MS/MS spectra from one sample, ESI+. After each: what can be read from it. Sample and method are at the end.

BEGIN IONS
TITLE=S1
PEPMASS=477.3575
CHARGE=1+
149.096 100 C10H13O+
425.304 36 C28H41O3+ (CH8O2 lost)
95.085 33 C7H11+
81.070 31 C6H9+
109.101 27 C8H13+
107.085 23 C8H11+
69.070 21 C5H9+
121.101 21 C9H13+
159.117 21 C12H15+
423.328 19
135.117 17 C10H15+
165.091 11 C10H13O2+
131.085 11 C10H11+
441.340 11
147.117 11 C11H15+
145.101 10 C11H13+
133.101 10 C10H13+
123.117 10 C9H15+
93.070 9 C7H9+
83.086 8 C6H11+
171.117 8 C13H15+
173.132 7 C13H17+
END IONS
Tentative composition C29H49O5+. A better scan would help confirm this. RT 326 s.

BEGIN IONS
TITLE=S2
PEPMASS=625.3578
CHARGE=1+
182.118 100 C10H16NO2+
307.201 69 C17H27N2O3+
291.169 65 C16H23N2O3+
150.091 33 C9H12NO+
208.097 21 C11H14NO3+
333.181 18 C18H25N2O4+
275.175 17 C16H23N2O2+
166.086 13 C9H12NO2+
108.081 11 C7H10N+
126.091 7 C7H12NO+
89.060 6
233.164 4
351.190 4
102.067 3
625.353 3 C34H49N4O7+ (precursor)
293.184 3
133.085 3
73.029 3
209.117 3
83.085 2
301.154 2
308.204 2
END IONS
Tentative composition C34H49N4O7+. RT 295 s.

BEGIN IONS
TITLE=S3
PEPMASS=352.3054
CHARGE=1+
89.060 100
133.086 39
57.070 28 C4H9+
71.086 27 C5H11+
195.122 24 C8H19O5+ (C10H23N lost)
335.278 23 C18H39O5+ (NH3 lost)
85.101 17 C6H13+
81.070 5 C6H9+
161.098 4
190.179 4
63.958 4
88.917 3
END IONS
[M+NH4]+ of C18H38O5; a weak lead is 2-[2-[2-(2-decoxyethoxy)ethoxy]ethoxy]ethanol, CCCCCCCCCCOCCOCCOCCOCCO or something close to it. Class: Organooxygen compounds. RT 373 s.
Structure candidates for C18H38O5 [M+NH4]+, most likely first: 2-[2-[2-(2-decoxyethoxy)ethoxy]ethoxy]ethanol, CCCCCCCCCCOCCOCCOCCOCCO: 0.57 | 2-[2-[2-[2-(8-methylnonoxy)ethoxy]ethoxy]ethoxy]ethanol, CC(C)CCCCCCCOCCOCCOCCOCCO: 0.08 | none of these: 0.35

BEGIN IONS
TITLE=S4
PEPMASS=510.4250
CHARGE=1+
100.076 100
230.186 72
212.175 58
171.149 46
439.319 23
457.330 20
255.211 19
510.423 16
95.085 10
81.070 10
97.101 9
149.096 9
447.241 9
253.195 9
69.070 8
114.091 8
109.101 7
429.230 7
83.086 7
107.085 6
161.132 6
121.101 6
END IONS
Ranked ion formulas (unconfirmed): C29H56N3O4+ (82% of fragment height). Fragments with one fitting formula: 171.149 C9H19N2O+, 161.132 C12H17+, 149.096 C10H13O+, 121.101 C9H13+, 114.091 C6H12NO+, 109.101 C8H13+, 107.085 C8H11+, 100.076 C5H10NO+, 97.101 C7H13+, 95.085 C7H11+, 83.086 C6H11+, 81.070 C6H9+, 69.070 C5H9+. RT 334 s.

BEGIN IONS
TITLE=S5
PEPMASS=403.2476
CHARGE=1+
165.091 100 C10H13O2+
149.096 25 C10H13O+
81.070 17 C6H9+
121.101 16 C9H13+
179.070 15 C10H11O3+
385.199 13
129.018 13 C5H5O4+
203.106 13 C13H15O2+
151.075 12 C9H11O2+
163.112 11 C11H15O+
135.116 11 C10H15+
191.106 11 C12H15O2+
133.101 11 C10H13+
119.085 11 C9H11+
187.112 10 C13H15O+
151.111 9 C10H15O+
93.070 9 C7H9+
199.148 9 C15H19+
155.033 8 C7H7O4+
109.065 8 C7H9O+
276.173 7
221.082 7
END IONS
Likely formula C24H34O5 ([M+H]+, ion C24H35O5+). RT 332 s.

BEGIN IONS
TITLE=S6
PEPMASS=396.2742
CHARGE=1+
267.174 100 C19H23O+ (C3H15NO4 lost)
81.070 48 C6H9+
157.101 42 C12H13+
131.086 40 C10H11+
282.074 39
119.085 39 C9H11+
185.132 38 C14H17+
159.117 34 C12H15+
91.054 34 C7H7+
361.185 33
95.085 33 C7H11+
343.172 32
211.148 32 C16H19+ (C6H19NO5 lost)
129.070 31 C10H9+
105.070 30 C8H9+
313.178 29
117.070 29 C9H9+
133.101 29 C10H13+
93.070 28 C7H9+
107.085 27 C8H11+
57.070 18 C4H9+
171.117 17 C13H15+
END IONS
Likely formula C22H34O5 ([M+NH4]+, ion C22H38NO5+). RT 291 s.

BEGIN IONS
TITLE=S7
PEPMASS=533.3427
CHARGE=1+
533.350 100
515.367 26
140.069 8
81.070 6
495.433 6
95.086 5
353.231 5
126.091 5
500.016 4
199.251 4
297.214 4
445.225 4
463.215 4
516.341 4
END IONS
Fragments with one fitting formula: 95.086 C7H11+, 81.070 C6H9+. RT 326 s.

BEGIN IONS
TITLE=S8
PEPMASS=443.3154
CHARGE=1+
149.096 100 C10H13O+
165.091 18 C10H13O2+
443.310 11 C26H44NaO4+ (precursor)
85.028 10 C4H5O2+
81.070 9 C6H9+
109.101 8 C8H13+
425.343 8
123.117 8 C9H15+
95.085 7 C7H11+
159.117 6 C12H15+
407.295 5
425.302 5 C26H42NaO3+ (H2O lost)
121.101 5 C9H13+
161.133 4 C12H17+
107.086 4 C8H11+
69.070 4 C5H9+
105.070 4 C8H9+
147.117 4 C11H15+
133.101 4
327.232 4
150.100 4
83.086 3
END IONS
Tentative composition C26H44NaO4+. RT 361 s.

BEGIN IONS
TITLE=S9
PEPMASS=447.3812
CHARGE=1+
189.127 100 C13H17O+
149.096 99 C10H13O+
165.091 23 C10H13O2+
175.111 18 C12H15O+
69.070 12 C5H9+
203.143 11 C14H19O+
95.085 11 C7H11+
411.363 6 C29H47O+ (2 H2O lost)
150.100 6
81.070 6 C6H9+
190.131 5
83.086 4 C6H11+
109.101 4 C8H13+
107.086 4
151.075 4
119.085 4
133.101 3
228.773 3
73.906 3
54.056 3
56.952 2
END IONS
Likely formula C29H50O3 ([M+H]+, ion C29H51O3+). Class: Prenol lipids. RT 372 s.
Structure candidates for C29H50O3 [M+H]+, most likely first: Tocopherylquinone, CC1=C(C)C(=O)C(CCC(C)(O)CCCC(C)CCCC(C)CCCC(C)C)=C(C)C1=O: 0.30 | Cc1c(C)c2c(c(C)c1O)CCC(C)(CCCC(C)CCCC(C)CCCC(C)(C)O)O2: 0.08 | Cc1c(C)c2c(c(C)c1O)CCC(C)(CCCC(C)CCCC(C)CCC(O)C(C)C)O2: 0.03 | Cc1cc(C)c2c(c1C)OC(C)(CCCC(C)CCCC(C)(O)CCCC(C)(C)O)CC2 (in silico): 0.03 | none of these: 0.56

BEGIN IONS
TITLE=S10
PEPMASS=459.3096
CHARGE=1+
149.096 100 C10H13O+
283.169 99 C19H23O2+ (C9H20O3 lost)
95.085 81 C7H11+
441.293 60
71.086 59 C5H11+
305.138 59 C17H21O5+ (C11H22 lost)
329.175 51 C20H25O4+ (C8H18O lost)
109.101 49 C8H13+
69.070 46 C5H9+
57.070 39 C4H9+
81.070 39 C6H9+
187.112 36 C13H15O+
123.117 36 C9H15+
265.159 36
159.117 34 C12H15+
301.179 34 C19H25O3+ (C9H18O2 lost)
83.085 34 C6H11+
119.085 33 C9H11+
255.174 33 C18H23O+
199.112 33 C14H15O+
107.086 30 C8H11+
189.128 30 C13H17O+
END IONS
Tentative composition C28H43O5+. RT 359 s.

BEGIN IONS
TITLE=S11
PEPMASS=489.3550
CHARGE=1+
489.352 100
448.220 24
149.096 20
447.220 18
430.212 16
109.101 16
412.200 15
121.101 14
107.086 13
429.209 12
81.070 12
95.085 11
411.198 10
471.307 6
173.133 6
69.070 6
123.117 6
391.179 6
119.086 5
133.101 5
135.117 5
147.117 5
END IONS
Fragments with one fitting formula: 173.133 C13H17+, 149.096 C10H13O+, 147.117 C11H15+, 135.117 C10H15+, 133.101 C10H13+, 123.117 C9H15+, 121.101 C9H13+, 119.086 C9H11+, 109.101 C8H13+, 107.086 C8H11+, 95.085 C7H11+, 81.070 C6H9+, 69.070 C5H9+. RT 314 s.

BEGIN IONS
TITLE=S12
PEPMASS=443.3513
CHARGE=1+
149.096 100 C10H13O+
165.091 52 C10H13O2+
85.029 49 C4H5O2+
425.350 29
81.070 23 C6H9+
109.101 22 C8H13+
95.085 19 C7H11+
407.292 18
443.356 17 C29H47O3+ (precursor)
105.070 16 C8H9+
107.085 13 C8H11+
161.132 13 C12H17+
159.117 13 C12H15+
69.070 13 C5H9+
123.117 12 C9H15+
121.101 12 C9H13+
173.132 11 C13H17+
119.085 11 C9H11+
327.230 11 C22H31O2+ (C7H16O lost)
299.198 7
149.132 7 C11H17+
305.247 7 C20H33O2+ (C9H14O lost)
END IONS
Likely formula C29H46O3 ([M+H]+, ion C29H47O3+). RT 360 s.

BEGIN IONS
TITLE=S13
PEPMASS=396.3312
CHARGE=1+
89.060 100 C4H9O2+
133.086 43 C6H13O3+
71.086 30 C5H11+
379.304 29 C20H43O6+ (NH3 lost)
57.070 21 C4H9+
81.070 13 C6H9+
85.101 11 C6H13+
95.085 10 C7H11+
239.149 10 C10H23O6+ (C10H23N lost)
109.101 10 C8H13+
135.117 9 C10H15+
189.127 8 C13H17O+
133.101 7 C10H13+
324.228 7
377.322 7
365.875 6
151.113 6 C10H15O+
131.086 6 C10H11+
END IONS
[M+NH4]+ of C20H42O6; a weak lead is 2-[2-[2-[2-(2-decoxyethoxy)ethoxy]ethoxy]ethoxy]ethanol, CCCCCCCCCCOCCOCCOCCOCCOCCO or something close to it. Class: Organooxygen compounds. RT 373 s.
Structure candidates for C20H42O6 [M+NH4]+, most likely first: 2-[2-[2-[2-(2-decoxyethoxy)ethoxy]ethoxy]ethoxy]ethanol, CCCCCCCCCCOCCOCCOCCOCCOCCO: 0.42 | CCCCCCC(C)CCOCCOCCOCCOCCOCCO: 0.03 | none of these: 0.55

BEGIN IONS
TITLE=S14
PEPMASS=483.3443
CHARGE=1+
311.257 100
437.672 30
121.101 29 C9H13+
135.069 29
83.086 27 C6H11+
241.953 27
163.097 26 C7H15O4+
152.840 25
52.896 25
166.036 23
69.070 21 C5H9+
END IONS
[M+Na]+ of C29H48O4; a weak lead is 13'-carboxy-alpha-tocopherol, Cc1c(C)c2c(c(C)c1O)CCC(C)(CCCC(C)CCCC(C)CCCC(C)C(=O)O)O2 or something close to it. Another ion of the same compound would help confirm this. RT 375 s.

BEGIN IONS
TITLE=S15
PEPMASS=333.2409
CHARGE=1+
287.200 100 C19H27O2+ (C2H6O lost)
315.195 96
149.132 85 C11H17+ (C10H16O3 lost)
333.243 67 C21H33O3+ (precursor)
269.190 50 C19H25O+ (C2H8O2 lost)
107.085 45 C8H11+
147.117 43 C11H15+ (C10H18O3 lost)
135.117 38 C10H15+ (C11H18O3 lost)
241.195 37 C18H25+ (C3H8O3 lost)
109.101 36 C8H13+
297.184 36
95.085 33 C7H11+
81.070 31 C6H9+
271.205 31 C19H27O+ (C2H6O2 lost)
133.101 29 C10H13+
135.080 29 C9H11O+ (C12H22O2 lost)
149.096 26 C10H13O+ (C11H20O2 lost)
147.081 16 C10H11O+ (C11H22O2 lost)
105.070 15 C8H9+
121.101 15 C9H13+
131.085 15 C10H11+
315.229 15
END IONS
Likely formula C21H32O3 ([M+H]+, ion C21H33O3+). RT 314 s.
Structure candidates, most likely first: Alfaxalone, CC(=O)C1CCC2C3CCC4CC(O)CCC4(C)C3C(=O)CC12C as [M+H]+: 0.27 | CC(=O)C1=CC(O)C2C3CCC4CC(O)CCC4(C)C3CCC12C as [M+H]+: 0.10 | CC12CCC3C(CCC4CC(O)CCC43C)C1CC=C2C(=O)CO as [M+H]+ (in silico): 0.06 | Tetrahydrodeoxycortisol, CC12CCC(O)CC1CCC1C2CCC2(C)C1CCC2(O)C(=O)CO as [M+H-H2O]+: 0.06 | none of these: 0.51

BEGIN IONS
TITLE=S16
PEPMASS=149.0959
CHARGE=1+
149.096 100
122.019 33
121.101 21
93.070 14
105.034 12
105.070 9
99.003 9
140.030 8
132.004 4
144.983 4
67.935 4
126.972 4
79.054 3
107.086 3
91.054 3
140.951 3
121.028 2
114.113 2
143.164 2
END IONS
Ion formula C10H13O+; adduct and structure open. RT 295 s.

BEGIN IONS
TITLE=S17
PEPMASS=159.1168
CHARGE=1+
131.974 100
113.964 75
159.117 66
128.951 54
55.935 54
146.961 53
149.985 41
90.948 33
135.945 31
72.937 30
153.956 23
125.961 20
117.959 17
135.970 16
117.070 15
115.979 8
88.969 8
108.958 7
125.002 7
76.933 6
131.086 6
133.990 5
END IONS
Tentative composition C12H15+. This spectrum alone may not be enough to confirm it. Some main peaks are unassigned, so the spectrum may be mixed. RT 316 s.

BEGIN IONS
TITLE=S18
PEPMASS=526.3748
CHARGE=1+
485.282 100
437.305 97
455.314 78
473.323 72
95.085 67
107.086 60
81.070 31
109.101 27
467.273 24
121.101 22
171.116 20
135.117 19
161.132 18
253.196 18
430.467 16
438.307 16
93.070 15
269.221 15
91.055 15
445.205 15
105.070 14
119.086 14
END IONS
Fragments with one fitting formula: 171.116 C13H15+, 161.132 C12H17+, 135.117 C10H15+, 121.101 C9H13+, 119.086 C9H11+, 109.101 C8H13+, 107.086 C8H11+, 105.070 C8H9+, 95.085 C7H11+, 93.070 C7H9+, 91.055 C7H7+, 81.070 C6H9+. RT 296 s.

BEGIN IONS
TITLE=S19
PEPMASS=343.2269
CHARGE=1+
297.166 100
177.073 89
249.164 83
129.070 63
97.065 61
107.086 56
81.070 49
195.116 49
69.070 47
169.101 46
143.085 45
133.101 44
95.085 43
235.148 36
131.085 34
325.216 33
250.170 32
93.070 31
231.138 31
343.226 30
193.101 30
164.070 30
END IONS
Losses from the precursor: H2O to 325.216. Fragments with one fitting formula: 169.101 C13H13+, 143.085 C11H11+, 133.101 C10H13+, 131.085 C10H11+, 129.070 C10H9+, 107.086 C8H11+, 97.065 C6H9O+, 95.085 C7H11+, 93.070 C7H9+, 81.070 C6H9+, 69.070 C5H9+. RT 289 s.

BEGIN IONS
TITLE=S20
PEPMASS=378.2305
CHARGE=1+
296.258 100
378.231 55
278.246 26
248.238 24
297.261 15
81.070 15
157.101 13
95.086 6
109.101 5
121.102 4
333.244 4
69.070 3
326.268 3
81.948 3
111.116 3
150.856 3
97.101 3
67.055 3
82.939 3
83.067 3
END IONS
Ranked ion formulas (unconfirmed): C18H36NO5S+ (65% of fragment height). Fragments with one fitting formula: 157.101 C12H13+, 95.086 C7H11+, 81.070 C6H9+. RT 298 s.

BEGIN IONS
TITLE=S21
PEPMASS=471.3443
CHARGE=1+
299.257 100 C18H35O3+ (C12H12O lost)
95.086 24 C7H11+
109.101 23 C8H13+
471.350 20 C30H47O4+ (precursor)
107.086 19 C8H11+
81.070 19 C6H9+
57.070 18 C4H9+
71.086 17 C5H11+
119.086 9 C9H11+
147.117 9 C11H15+
69.070 9 C5H9+
121.101 9 C9H13+
161.132 8 C12H17+
149.132 8 C11H17+
453.293 7
149.096 7 C10H13O+
300.262 7
57.034 6 C3H5O+
85.101 6 C6H13+
145.101 6 C11H13+
159.117 6 C12H15+
93.070 6 C7H9+
END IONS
Tentative composition C30H47O4+. RT 351 s.

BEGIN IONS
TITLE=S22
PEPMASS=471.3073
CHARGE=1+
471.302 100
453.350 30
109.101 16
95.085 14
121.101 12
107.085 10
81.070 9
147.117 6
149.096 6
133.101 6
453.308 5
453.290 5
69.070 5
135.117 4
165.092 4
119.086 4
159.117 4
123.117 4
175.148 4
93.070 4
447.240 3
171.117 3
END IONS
Fragments with one fitting formula: 171.117 C13H15+, 165.092 C10H13O2+, 159.117 C12H15+, 149.096 C10H13O+, 147.117 C11H15+, 135.117 C10H15+, 133.101 C10H13+, 123.117 C9H15+, 121.101 C9H13+, 119.086 C9H11+, 109.101 C8H13+, 107.085 C8H11+, 95.085 C7H11+, 93.070 C7H9+, 81.070 C6H9+, 69.070 C5H9+. RT 326 s.

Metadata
Species: Rattus norvegicus
Mass spectrometer: maXis
Preparation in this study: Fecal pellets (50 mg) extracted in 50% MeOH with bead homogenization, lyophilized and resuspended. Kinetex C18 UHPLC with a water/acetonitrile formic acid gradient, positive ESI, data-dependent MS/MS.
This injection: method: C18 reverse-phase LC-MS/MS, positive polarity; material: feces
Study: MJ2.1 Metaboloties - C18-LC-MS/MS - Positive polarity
